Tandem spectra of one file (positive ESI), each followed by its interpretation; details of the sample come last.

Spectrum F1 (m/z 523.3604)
71.0855 <1> C5H11+; 81.0698 <1> C6H9+; 89.0596 <1>; 95.0855 <1> C7H11+; 109.1014 <1> C8H13+; 257.2262 <1> C19H29+; 329.2481 <1>; 523.3597 <100> precursor
Likely formula C28H52O7 ([M+Na]+, ion C28H52NaO7+). Class: Fatty Acyls. Another ion of the same compound would help confirm this. Confidence 0.90. tR 433 s. Collision energy 30.

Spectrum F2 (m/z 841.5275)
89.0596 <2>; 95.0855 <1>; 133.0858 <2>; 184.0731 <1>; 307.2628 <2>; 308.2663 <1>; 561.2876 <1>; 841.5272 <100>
Low-mass fragments fit 133.0858 C6H13O3+, 95.0855 C7H11+, 89.0596 C4H9O2+. tR 433 s. Collision energy 30.

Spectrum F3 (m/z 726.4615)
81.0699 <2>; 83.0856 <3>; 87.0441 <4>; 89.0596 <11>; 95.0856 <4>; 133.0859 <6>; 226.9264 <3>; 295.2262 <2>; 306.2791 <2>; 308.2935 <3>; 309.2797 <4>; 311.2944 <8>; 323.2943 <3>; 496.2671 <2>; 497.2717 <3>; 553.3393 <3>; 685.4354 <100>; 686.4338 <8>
Low-mass fragments fit 133.0859 C6H13O3+, 89.0596 C4H9O2+. tR 433 s. Collision energy 30.

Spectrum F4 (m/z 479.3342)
89.0597 <1>; 161.1321 <1> C12H17+; 257.2267 <2> C19H29+; 479.3340 <100> precursor
Likely formula C26H48O6 ([M+Na]+, ion C26H48NaO6+). Another ion of the same compound would help confirm this. Confidence 0.86. tR 434 s. Collision energy 30.

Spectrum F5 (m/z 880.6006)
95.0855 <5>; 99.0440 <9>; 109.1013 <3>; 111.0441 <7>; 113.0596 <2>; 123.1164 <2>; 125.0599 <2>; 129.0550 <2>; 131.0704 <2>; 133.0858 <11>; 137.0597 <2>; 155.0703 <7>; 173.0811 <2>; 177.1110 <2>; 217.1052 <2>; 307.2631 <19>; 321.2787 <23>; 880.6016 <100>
Low-mass fragments fit 173.0811 C8H13O4+, 155.0703 C8H11O3+, 137.0597 C8H9O2+, 133.0858 C6H13O3+, 131.0704 C6H11O3+, 129.0550 C6H9O3+, 125.0599 C7H9O2+, 123.1164 C9H15+, 113.0596 C6H9O2+, 111.0441 C6H7O2+, 109.1013 C8H13+, 99.0440 C5H7O2+, 95.0855 C7H11+. tR 434 s. Collision energy 30.

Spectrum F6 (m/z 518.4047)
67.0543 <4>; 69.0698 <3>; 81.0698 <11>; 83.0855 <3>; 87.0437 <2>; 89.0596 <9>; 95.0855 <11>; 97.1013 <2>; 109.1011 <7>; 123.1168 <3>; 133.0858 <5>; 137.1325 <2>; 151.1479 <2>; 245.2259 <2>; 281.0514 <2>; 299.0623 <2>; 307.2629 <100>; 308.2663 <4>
Likely formula C28H52O7 ([M+NH4]+, ion C28H56NO7+). Some main peaks are unassigned, so the spectrum may be mixed. tR 434 s. Collision energy 30.

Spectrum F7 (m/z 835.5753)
89.0597 <1> C4H9O2+; 173.0785 <1> C6H14NaO4+; 307.2638 <1> C20H35O2+; 321.2798 <1>; 835.5744 <100> precursor
[M+Na]+ of C42H84O14; a weak lead is CCCCCCCCCCCCCCCCCC(=O)OCCOCCOCCOCCOCCOCCOCCOCCOCCOCCOCCOCCO or something close to it. Another ion of the same compound would help confirm this. Confidence 0.68. tR 434 s. Collision energy 30.

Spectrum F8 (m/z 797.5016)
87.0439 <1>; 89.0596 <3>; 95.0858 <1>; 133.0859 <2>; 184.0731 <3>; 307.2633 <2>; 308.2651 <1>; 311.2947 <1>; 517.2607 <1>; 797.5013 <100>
Low-mass fragments fit 133.0859 C6H13O3+, 95.0858 C7H11+, 89.0596 C4H9O2+, 87.0439 C4H7O2+. tR 435 s. Collision energy 30.

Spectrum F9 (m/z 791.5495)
85.0395 <7>; 87.0440 <13> C4H7O2+; 87.9514 <4>; 88.0629 <31>; 89.0596 <18> C4H9O2+; 95.0855 <7> C7H11+; 99.0440 <10> C5H7O2+; 109.1012 <5> C8H13+; 111.0440 <10> C6H7O2+; 125.0599 <3> C7H9O2+; 130.0608 <7>; 130.1587 <8>; 133.0860 <10> C6H13O3+; 155.0699 <8> C8H11O3+; 264.2691 <7>; 307.2630 <38> C20H35O2+; 321.2783 <22> C21H37O2+; 791.5489 <100> precursor
[M+Na]+ of C40H80O13; a weak lead is CCCCCCCCCCCCCCCCCC(=O)OCCOCCOCCOCCOCCOCCOCCOCCOCCOCCOCCO or something close to it. Another ion of the same compound would help confirm this. Confidence 0.62. tR 435 s. Collision energy 30.

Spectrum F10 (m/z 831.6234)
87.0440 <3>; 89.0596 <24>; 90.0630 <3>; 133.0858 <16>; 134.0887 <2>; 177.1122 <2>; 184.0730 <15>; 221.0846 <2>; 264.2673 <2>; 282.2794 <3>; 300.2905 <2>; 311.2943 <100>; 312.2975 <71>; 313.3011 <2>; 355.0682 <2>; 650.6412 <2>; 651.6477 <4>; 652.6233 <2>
[M+NH4]+ of C42H84O14; a weak lead is CCCCCCCCCCCCCCCCCC(=O)OCCOCCOCCOCCOCCOCCOCCOCCOCCOCCOCCOCCO or something close to it. Class: Fatty Acyls. What was isolated is the M+1 isotope of that ion. Confidence 0.68. tR 435 s. Collision energy 30.

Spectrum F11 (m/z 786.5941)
86.0965 <1>; 87.0440 <2>; 89.0596 <15> C4H9O2+; 124.0868 <5>; 133.0858 <10> C6H13O3+; 177.1120 <1>; 184.0731 <27> C9H12O4+•; 311.2941 <100> C20H39O2+; 312.2978 <3>
[M+NH4]+ of C40H80O13; a weak lead is CCCCCCCCCCCCCCCCCC(=O)OCCOCCOCCOCCOCCOCCOCCOCCOCCOCCOCCO or something close to it. Class: Fatty Acyls. Confidence 0.66. tR 435 s. Collision energy 30.
Possible structures for C40H80O13 [M+NH4]+ (probability): CCCCCCCCCCCCCCCCCC(=O)OCCOCCOCCOCCOCCOCCOCCOCCOCCOCCOCCO, p=66%; none of these, p=34%

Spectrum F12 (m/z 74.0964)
46.0651 <4> C2H8N+ loss of C2H4; 57.0699 <1> C4H9+ loss of NH3; 74.0964 <100> precursor
Ion formula C4H12N+; adduct and structure open. Confidence 1.00. tR 435 s. Collision energy 30.

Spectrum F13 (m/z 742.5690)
87.0440 <2>; 89.0596 <15> C4H9O2+; 133.0858 <10> C6H13O3+; 177.1118 <1>; 306.2791 <5> C20H36NO+; 307.2837 <1>; 308.2945 <5> C20H38NO+; 311.2942 <100> C20H39O2+; 312.2976 <4>
[M+NH4]+ of C38H76O12; a weak lead is CCCCCCCCCCCCCCCCCC(=O)OCCOCCOCCOCCOCCOCCOCCOCCOCCOCCO or something close to it. Confidence 0.68. tR 437 s. Collision energy 30.
Possible structures for C38H76O12 [M+NH4]+ (probability): CCCCCCCCCCCCCCCCCC(=O)OCCOCCOCCOCCOCCOCCOCCOCCOCCOCCO, p=68%; none of these, p=32%

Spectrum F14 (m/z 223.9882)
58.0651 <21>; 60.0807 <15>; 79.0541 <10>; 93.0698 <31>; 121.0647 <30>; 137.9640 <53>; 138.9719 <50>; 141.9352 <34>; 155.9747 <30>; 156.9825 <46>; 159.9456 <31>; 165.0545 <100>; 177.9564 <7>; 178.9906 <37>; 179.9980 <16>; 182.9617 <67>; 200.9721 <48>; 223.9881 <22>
Probably not a sample metabolite as such: iron adduct ion, FeC7H8N2O3+. Confidence 0.87. tR 438 s. Collision energy 30.

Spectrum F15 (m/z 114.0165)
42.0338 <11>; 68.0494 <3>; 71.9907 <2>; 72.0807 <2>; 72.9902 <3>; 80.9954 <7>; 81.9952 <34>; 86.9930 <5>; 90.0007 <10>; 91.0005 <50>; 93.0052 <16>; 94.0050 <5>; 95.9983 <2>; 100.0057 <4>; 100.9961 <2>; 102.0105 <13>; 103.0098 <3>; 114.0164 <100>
Low-mass fragments fit 42.0338 C2H4N+. tR 438 s. Collision energy 30.

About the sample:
Organism: Lacticaseibacillus casei
Instrument: Thermo Orbitrap Exploris 120
Time: 2 hours
Dose: 1.5 mM
Method: positive ion mode, reversed phase
Genotype: evolved strain
Medium: MRS
Treatment: hydrogen peroxide oxidative stress
Material: bacterial cells
Dataset: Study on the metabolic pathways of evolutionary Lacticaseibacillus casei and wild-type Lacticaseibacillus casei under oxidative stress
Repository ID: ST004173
